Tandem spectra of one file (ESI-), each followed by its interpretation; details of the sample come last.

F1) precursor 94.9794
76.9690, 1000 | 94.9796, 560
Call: Likely inorganic or metal-containing ion. Retention 20.5 min.

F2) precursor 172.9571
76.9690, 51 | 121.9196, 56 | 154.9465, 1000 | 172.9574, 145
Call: Likely inorganic or metal-containing ion. Retention 21.0 min.

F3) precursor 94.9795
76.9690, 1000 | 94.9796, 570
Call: Likely inorganic or metal-containing ion. Retention 21.8 min.

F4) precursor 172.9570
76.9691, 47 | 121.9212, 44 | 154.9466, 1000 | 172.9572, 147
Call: Likely inorganic or metal-containing ion. Retention 22.2 min.

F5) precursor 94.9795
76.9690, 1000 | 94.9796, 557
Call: Likely inorganic or metal-containing ion. Retention 23.1 min.

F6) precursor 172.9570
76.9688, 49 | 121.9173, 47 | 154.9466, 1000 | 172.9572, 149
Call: Likely inorganic or metal-containing ion. Retention 23.5 min.

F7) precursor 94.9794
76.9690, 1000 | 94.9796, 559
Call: Likely inorganic or metal-containing ion. Retention 24.3 min.

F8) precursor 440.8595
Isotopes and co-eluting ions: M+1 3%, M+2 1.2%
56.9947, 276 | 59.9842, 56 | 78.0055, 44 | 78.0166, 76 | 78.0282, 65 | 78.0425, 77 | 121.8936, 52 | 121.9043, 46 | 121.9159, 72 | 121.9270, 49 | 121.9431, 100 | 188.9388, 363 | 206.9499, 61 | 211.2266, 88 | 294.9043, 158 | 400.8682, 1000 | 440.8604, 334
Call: Likely inorganic or metal-containing ion. Retention 24.6 min.

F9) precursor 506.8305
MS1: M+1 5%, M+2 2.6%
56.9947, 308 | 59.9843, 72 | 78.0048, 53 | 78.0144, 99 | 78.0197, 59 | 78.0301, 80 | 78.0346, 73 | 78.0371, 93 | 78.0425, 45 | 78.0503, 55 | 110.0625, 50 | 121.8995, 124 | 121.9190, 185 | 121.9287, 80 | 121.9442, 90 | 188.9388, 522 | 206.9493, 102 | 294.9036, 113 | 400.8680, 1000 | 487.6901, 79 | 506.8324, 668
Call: Likely inorganic or metal-containing ion. A better scan would help confirm this. Retention 24.6 min.

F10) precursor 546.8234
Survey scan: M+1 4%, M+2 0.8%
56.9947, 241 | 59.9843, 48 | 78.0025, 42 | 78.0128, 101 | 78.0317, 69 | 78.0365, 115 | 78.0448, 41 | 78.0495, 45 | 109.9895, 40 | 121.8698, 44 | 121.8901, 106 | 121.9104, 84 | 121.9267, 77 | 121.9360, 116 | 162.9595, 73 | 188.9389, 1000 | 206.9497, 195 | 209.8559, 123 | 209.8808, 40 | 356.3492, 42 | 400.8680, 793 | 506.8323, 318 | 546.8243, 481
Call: Likely inorganic or metal-containing ion. Retention 24.7 min.

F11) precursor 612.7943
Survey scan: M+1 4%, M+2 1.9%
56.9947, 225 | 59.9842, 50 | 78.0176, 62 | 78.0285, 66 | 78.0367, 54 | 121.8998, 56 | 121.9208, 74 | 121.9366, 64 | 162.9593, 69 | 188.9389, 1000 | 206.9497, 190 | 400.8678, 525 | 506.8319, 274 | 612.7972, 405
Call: Likely inorganic or metal-containing ion. Retention 24.9 min.

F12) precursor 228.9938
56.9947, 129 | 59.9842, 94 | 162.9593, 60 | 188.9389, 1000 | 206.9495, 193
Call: Likely inorganic or metal-containing ion. The spectrum may be mixed. Retention 25.0 min.

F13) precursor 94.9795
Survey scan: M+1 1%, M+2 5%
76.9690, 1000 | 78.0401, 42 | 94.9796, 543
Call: Likely inorganic or metal-containing ion. Retention 25.6 min.

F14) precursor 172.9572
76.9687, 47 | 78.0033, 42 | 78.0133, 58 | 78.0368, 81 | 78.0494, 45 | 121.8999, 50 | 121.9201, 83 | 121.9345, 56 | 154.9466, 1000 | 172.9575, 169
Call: Likely inorganic or metal-containing ion. Retention 26.5 min.

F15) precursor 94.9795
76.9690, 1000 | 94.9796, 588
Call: Likely inorganic or metal-containing ion. Retention 26.9 min.

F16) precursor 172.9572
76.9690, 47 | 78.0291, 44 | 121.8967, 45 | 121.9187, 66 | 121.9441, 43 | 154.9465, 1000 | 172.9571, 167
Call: Likely inorganic or metal-containing ion. Retention 27.7 min.

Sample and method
Sample origin: Mus musculus
Acquired on: Thermo Q Exactive HF hybrid Orbitrap
Sample metadata: treatment: vehicle (control); material: cultured cells; vehicle: Vehicle; chromatography: HILIC; SeQuant ZIC- pHILIC (150 x 2.1mm, 5um)
Title: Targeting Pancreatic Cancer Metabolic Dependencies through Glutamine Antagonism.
